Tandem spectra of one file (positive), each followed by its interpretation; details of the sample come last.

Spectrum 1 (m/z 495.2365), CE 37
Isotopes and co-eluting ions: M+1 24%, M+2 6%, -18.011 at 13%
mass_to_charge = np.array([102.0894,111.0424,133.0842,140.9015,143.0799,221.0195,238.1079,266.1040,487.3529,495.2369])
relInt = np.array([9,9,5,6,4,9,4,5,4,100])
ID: Small ions: 143.0799 C6H11N2O2+. No formula scored well. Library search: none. Retention 1.7 min.

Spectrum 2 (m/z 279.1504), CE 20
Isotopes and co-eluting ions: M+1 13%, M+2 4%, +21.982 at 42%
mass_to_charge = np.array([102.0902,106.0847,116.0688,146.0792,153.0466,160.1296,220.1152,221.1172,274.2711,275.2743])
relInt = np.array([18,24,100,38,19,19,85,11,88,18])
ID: Small ions: 106.0847 C4H12NO2+. No formula scored well. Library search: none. Retention 1.8 min.

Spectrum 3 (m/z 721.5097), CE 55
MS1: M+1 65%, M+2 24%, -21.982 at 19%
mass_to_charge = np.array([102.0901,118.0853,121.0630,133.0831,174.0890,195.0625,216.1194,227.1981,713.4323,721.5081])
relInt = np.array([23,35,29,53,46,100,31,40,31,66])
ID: Small ions: 118.0853 C5H12NO2+. No formula scored well. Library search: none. Retention 1.1 min.

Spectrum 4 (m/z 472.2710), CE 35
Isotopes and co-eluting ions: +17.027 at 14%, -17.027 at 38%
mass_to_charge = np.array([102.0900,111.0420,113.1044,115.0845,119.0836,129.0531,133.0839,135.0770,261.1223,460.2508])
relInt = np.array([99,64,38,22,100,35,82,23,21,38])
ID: No formula scored well. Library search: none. Retention 1.2 min.

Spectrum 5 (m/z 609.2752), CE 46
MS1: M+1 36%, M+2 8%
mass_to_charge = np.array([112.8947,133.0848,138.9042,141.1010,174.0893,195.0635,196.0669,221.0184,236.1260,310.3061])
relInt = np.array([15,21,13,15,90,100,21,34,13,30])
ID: [M+H]+ of C33H40N2O9, probably Reserpine, COC(=O)C1C2CC3c4[nH]c5cc(OC)ccc5c4CCN3CC2CC(OC(=O)c2cc(OC)c(OC)c(OC)c2)C1OC. Retention 0.7 min.
Ranked candidates for C33H40N2O9 [M+H]+: Reserpine, COC(=O)C1C2CC3c4[nH]c5cc(OC)ccc5c4CCN3CC2CC(OC(=O)c2cc(OC)c(OC)c(OC)c2)C1OC (0.71) | Methoserpidine, COC(=O)C1C2CC3c4[nH]c5ccc(OC)cc5c4CCN3CC2CC(OC(=O)c2cc(OC)c(OC)c(OC)c2)C1OC (0.23) | none of these (0.06)
Fragment ions: 141.1010 = C7H13N2O+ | 174.0893 = C11H12NO+ | 195.0635 = C10H11O4+ (piece *C(=O)c1cc(OC)c(OC)c(OC)c1) | 221.0184 = C9H5N2O5+ | 236.1260 = C13H18NO3+

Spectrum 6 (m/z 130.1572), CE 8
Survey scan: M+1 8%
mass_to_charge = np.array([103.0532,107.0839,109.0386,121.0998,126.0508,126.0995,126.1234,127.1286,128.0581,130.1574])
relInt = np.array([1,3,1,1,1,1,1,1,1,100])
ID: No formula scored well. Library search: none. Retention 1.1 min.

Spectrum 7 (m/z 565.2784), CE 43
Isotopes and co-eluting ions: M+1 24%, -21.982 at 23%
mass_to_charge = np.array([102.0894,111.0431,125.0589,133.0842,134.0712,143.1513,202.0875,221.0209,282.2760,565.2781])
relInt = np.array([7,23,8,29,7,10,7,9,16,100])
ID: Small ions: 125.0589 C7H9O2+. No formula scored well. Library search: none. Retention 1.2 min.

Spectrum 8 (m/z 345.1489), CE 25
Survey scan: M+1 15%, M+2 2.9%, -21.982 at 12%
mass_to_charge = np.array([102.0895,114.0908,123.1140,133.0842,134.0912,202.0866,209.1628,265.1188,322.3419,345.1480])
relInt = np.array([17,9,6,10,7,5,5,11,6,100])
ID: Small ions: 114.0908 C6H12NO+. No formula scored well. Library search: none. Retention 1.3 min.

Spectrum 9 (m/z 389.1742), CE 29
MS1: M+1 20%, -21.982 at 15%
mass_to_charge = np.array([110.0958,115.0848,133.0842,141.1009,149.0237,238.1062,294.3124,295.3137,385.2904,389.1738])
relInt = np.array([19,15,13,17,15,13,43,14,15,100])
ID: Small ions: 115.0848 C5H11N2O+, 110.0958 C7H12N+. No formula scored well. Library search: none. Retention 1.5 min.

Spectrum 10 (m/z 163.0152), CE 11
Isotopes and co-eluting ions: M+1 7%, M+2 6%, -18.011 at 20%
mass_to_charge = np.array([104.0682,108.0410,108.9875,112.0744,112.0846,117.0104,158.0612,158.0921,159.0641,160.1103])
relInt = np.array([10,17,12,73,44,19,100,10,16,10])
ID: Mass differences fit CH2O2 to 117.0104. No formula scored well. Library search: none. Retention 1.7 min.

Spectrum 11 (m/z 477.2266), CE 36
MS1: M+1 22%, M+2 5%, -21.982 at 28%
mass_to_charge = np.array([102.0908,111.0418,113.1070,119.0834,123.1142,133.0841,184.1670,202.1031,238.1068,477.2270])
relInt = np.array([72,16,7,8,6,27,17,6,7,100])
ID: Small ions: 113.1070 C6H13N2+, 102.0908 C5H12NO+. No formula scored well. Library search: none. Retention 1.2 min.

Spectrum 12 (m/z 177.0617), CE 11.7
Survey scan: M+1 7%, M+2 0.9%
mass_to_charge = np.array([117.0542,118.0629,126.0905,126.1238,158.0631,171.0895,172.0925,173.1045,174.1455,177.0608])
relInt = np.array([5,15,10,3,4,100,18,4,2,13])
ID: No formula scored well. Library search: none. Retention 1.2 min.

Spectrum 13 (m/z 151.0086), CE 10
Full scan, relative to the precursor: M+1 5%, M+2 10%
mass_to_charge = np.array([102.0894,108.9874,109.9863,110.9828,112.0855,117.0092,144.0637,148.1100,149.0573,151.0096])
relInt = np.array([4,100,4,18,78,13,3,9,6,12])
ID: No formula scored well. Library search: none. Retention 1.7 min.

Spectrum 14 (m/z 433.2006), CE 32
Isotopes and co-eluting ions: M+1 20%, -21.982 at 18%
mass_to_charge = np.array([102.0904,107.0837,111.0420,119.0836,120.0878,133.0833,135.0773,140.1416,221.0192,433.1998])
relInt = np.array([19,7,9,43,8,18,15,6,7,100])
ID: Small ions: 140.1416 C9H18N+, 119.0836 C9H11+. No formula scored well. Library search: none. Retention 1.4 min.

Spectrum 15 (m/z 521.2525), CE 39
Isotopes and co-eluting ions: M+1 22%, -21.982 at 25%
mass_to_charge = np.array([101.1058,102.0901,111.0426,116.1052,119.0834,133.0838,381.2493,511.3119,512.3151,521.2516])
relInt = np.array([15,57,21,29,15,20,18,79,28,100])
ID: Small ions: 101.1058 C5H13N2+. No formula scored well. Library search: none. Retention 1.2 min.

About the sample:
Source: Homo sapiens
Instrument: Agilent 6550 QTOF
Method: HILIC positive mode
Material: follicular fluid
Sample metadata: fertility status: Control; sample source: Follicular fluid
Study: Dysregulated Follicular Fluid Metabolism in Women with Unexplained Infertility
